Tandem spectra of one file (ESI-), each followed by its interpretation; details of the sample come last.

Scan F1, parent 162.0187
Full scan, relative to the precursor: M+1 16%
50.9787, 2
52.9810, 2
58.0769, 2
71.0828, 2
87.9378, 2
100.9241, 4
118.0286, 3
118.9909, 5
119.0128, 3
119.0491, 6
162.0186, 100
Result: Likely inorganic or metal-containing ion. A better scan would help confirm this. Retention time: 1844 s. CE 21.5.

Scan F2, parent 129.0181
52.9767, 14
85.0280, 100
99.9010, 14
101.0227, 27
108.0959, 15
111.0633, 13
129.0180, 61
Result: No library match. Formula: undetermined. Mass differences fit CO2 to 85.0280. The spectrum may be mixed. Retention time: 1844 s. CE 21.5.

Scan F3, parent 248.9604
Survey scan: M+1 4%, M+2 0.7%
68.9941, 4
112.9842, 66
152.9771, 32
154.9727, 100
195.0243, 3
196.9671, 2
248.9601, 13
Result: Likely inorganic or metal-containing ion. Retention time: 1845 s. CE 21.5.

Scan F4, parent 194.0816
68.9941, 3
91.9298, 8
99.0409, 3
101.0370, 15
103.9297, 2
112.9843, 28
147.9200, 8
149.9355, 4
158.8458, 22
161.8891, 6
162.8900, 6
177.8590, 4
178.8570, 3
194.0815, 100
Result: Likely inorganic or metal-containing ion. A better scan would help confirm this. The spectrum may be mixed. Retention time: 1846 s. CE 21.5.

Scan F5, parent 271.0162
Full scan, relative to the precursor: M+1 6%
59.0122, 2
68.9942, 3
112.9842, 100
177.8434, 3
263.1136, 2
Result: Likely inorganic or metal-containing ion. Retention time: 1845 s. CE 21.5.

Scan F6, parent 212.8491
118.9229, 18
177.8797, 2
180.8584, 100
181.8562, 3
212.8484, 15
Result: Likely inorganic or metal-containing ion. Retention time: 1847 s. CE 21.5.

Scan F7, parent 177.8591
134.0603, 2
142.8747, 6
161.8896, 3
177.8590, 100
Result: Likely inorganic or metal-containing ion. Retention time: 1845 s. CE 21.5.

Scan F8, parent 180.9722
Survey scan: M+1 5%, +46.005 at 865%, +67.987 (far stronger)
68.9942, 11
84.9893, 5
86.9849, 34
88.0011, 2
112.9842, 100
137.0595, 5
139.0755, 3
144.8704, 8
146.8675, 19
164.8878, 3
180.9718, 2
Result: Likely inorganic or metal-containing ion. Retention time: 1844 s. CE 21.5.

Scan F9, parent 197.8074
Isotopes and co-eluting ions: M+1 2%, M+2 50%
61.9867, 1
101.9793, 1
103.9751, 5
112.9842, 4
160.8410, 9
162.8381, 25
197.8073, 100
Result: Likely inorganic or metal-containing ion. Retention time: 1847 s. CE 21.5.

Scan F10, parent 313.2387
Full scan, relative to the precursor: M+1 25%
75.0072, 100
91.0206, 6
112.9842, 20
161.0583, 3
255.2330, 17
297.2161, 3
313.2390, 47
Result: Likely formula C18H34O4 ([M-H]-, ion C18H33O4-). Much of the strong signal is not assigned to this ion. Retention time: 1846 s. CE 21.5.

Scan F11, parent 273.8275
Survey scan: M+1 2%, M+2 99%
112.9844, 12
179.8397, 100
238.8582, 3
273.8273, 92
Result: Likely inorganic or metal-containing ion. A better scan would help confirm this. Retention time: 1847 s. CE 21.5.

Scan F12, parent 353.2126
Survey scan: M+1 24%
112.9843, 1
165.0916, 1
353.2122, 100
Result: Ion formula probably C23H29O3-. A better scan would help confirm this. Retention time: 1844 s. CE 21.5.

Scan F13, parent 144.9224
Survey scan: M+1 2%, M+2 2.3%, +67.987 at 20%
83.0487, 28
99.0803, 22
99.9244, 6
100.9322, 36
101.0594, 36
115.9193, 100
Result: Likely inorganic or metal-containing ion. Retention time: 1847 s. CE 21.5.

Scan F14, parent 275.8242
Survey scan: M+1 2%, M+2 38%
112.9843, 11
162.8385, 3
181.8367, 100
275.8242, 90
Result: Likely inorganic or metal-containing ion. A better scan would help confirm this. Retention time: 1847 s. CE 21.5.

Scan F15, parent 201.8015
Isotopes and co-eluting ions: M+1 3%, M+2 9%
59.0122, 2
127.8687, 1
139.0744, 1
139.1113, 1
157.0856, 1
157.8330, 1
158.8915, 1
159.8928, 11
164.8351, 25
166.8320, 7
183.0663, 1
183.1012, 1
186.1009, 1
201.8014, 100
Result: Likely inorganic or metal-containing ion. Retention time: 1844 s. CE 21.5.

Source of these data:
Species: Solanum lycopersicum
Instrument: Thermo Q Exactive Plus Orbitrap
Method: C30 reversed phase, negative mode
Material: roots
Treatment: hypoxia (48 h waterlogging)
Strain: Moneymaker
Extract: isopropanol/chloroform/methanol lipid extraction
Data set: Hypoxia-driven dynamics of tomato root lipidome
